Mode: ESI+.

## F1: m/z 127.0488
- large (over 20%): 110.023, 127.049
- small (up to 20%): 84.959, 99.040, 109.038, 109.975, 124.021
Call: Likely formula C5H6N2O2 ([M+H]+, ion C5H7N2O2+). tR 32 s.

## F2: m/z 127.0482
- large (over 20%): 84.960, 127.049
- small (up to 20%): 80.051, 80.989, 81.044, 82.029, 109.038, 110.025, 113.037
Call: Likely inorganic or metal-containing ion. A better scan would help confirm this. Estimated probability 0.70. tR 37 s.

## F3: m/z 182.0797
- large (over 20%): 123.042 [C7H7O2+ (loss of C2H5NO)], 136.075 [C8H10NO+ tyrosine immonium], 165.054 [C9H9O3+ (loss of NH3)], 182.081 [precursor]
- small (up to 20%): 87.041, 89.058, 95.046, 95.972, 96.038, 103.039 [C4H7O3+ (loss of C5H5N)], 109.062, 111.945, 117.933, 118.066, 119.046, 119.068, 120.042, 137.077, 141.954, 147.012, 147.044, 147.064, 158.981, 159.970, 163.939, 165.105, 166.054, 178.107
Call: [M+H]+ of C9H11NO3, probably Tyrosine, NC(Cc1ccc(O)cc1)C(=O)O. Likely class: Carboxylic acids and derivatives. A better scan would help confirm this. Estimated probability 0.89. tR 35 s.
Ranked candidates for C9H11NO3 [M+H]+: Tyrosine, NC(Cc1ccc(O)cc1)C(=O)O, p=89%; not listed, p=11%

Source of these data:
Source: Homo sapiens
Acquired on: maXis
Study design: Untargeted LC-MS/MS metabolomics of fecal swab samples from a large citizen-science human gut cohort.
Clinical group: healthy
Extract: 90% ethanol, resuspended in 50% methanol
Material: feces
Dataset: AmericanGut3K dataset
Tags: Fecal
Repository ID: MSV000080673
